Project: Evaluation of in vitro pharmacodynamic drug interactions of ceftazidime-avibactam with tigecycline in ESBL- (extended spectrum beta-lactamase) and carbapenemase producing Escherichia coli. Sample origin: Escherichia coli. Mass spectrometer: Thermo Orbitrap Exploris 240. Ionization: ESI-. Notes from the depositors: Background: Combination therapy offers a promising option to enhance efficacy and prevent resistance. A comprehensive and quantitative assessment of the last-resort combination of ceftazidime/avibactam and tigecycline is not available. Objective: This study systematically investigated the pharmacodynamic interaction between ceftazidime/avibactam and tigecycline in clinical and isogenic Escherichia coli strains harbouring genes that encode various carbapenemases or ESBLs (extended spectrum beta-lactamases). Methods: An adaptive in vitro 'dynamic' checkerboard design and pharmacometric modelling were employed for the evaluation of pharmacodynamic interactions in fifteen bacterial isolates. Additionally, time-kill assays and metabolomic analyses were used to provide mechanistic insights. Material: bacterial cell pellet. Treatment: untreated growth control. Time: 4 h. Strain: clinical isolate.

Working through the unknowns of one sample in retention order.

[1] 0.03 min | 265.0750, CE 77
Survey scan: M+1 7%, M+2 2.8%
59.0139 100 C2H3O2-
79.9576 7
96.9603 28 HO4S-
115.1144 7
Annotation: Tentative composition C10H17O6S-. This scan alone may not settle the call. Confidence 0.87.

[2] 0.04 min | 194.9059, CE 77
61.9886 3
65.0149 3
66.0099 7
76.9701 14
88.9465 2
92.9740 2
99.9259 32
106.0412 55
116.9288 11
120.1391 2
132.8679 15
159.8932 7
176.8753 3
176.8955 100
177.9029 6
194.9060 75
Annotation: Reads as inorganic or metal-containing ion. Confidence 0.80.

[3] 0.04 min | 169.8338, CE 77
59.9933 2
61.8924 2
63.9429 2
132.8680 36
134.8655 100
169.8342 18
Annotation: Reads as inorganic or metal-containing ion. This scan alone may not settle the call. Confidence 0.78.

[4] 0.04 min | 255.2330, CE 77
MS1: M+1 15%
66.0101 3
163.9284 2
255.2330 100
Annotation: The ion is C16H31O2-. This scan alone may not settle the call.

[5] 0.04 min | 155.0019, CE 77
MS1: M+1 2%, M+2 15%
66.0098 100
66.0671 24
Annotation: Tentative composition C3H7O5S-. This scan alone may not settle the call. Some main peaks are unassigned, so the spectrum may be mixed.

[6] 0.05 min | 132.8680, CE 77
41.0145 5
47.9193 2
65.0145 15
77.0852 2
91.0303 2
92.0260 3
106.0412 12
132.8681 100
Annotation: No confident formula. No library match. The spectrum may be mixed.

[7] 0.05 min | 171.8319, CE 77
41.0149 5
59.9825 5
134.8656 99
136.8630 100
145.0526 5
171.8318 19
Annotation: Reads as inorganic or metal-containing ion. This scan alone may not settle the call. Confidence 0.78. The spectrum may be mixed.

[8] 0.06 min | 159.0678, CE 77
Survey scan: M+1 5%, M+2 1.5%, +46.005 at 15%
40.0192 31 C2H2N-
41.0145 33
50.9518 25
65.0146 38 C3HN2- loss of C5H6N2
71.0210 25
87.9592 27
90.0103 35 C4N3- loss of C4H7N
91.0300 28 C5H3N2- loss of C3H4N2
99.9262 29
116.9288 58
118.0414 59 C6H4N3- loss of C2H3N
119.0491 41 C6H5N3-•
123.9020 100
132.0570 69 C7H6N3- loss of HCN
159.0676 72 C8H7N4- (precursor)
Annotation: Ion C8H7N4-, likely [M-H]- of C8H8N4; structure open. Confidence 0.74.

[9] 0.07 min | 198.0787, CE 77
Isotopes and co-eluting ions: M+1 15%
82.0220 31
156.0569 33 C9H6N3- loss of CH2N2
171.0680 100 C9H7N4- loss of HCN
179.9829 40
198.0800 44 C10H8N5- (precursor)
Annotation: Ion C10H8N5-, likely [M-H]- of C10H9N5; structure open. Confidence 0.89.

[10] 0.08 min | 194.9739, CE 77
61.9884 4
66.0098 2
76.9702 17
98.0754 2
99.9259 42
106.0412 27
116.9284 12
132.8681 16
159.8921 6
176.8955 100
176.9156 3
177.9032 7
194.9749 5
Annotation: Reads as inorganic or metal-containing ion. Confidence 0.80. The spectrum may be mixed.

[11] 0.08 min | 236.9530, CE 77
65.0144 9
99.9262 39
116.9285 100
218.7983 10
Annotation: Reads as inorganic or metal-containing ion. This scan alone may not settle the call. Confidence 0.78.

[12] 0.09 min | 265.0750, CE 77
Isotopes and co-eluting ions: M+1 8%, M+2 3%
59.0139 100 C2H3O2-
79.9576 10
96.9600 33 HO4S-
Annotation: Tentative composition C10H17O6S-. This scan alone may not settle the call. Confidence 0.87.

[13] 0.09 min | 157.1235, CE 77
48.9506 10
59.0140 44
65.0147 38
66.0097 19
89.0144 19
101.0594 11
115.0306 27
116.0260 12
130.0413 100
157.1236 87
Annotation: Ion C9H17O2-, likely [M-H]- of C9H18O2; structure open. The spectrum may be mixed.

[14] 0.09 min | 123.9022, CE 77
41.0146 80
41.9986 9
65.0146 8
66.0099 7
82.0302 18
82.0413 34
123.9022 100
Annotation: No confident formula. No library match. The spectrum may be mixed.

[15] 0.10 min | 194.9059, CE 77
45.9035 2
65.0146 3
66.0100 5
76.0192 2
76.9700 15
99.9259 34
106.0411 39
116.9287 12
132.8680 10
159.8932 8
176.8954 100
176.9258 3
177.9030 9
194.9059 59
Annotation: Reads as inorganic or metal-containing ion. Confidence 0.80.
